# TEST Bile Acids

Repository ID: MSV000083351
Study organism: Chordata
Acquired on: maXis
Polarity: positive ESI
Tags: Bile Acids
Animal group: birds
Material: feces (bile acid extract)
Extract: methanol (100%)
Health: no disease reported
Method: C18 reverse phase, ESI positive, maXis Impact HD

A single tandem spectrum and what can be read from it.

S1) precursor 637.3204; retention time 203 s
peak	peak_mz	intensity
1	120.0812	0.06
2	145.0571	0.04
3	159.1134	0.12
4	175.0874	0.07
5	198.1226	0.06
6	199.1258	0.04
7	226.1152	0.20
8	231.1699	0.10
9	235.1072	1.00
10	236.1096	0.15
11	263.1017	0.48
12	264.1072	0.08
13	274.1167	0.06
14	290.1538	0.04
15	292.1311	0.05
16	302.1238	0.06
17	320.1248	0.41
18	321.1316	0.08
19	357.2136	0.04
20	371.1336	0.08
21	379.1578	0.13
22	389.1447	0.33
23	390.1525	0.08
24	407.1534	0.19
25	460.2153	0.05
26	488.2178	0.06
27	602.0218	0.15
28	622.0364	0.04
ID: Low-mass fragments fit 159.1134 C7H15N2O2+, 120.0812 C8H10N+.
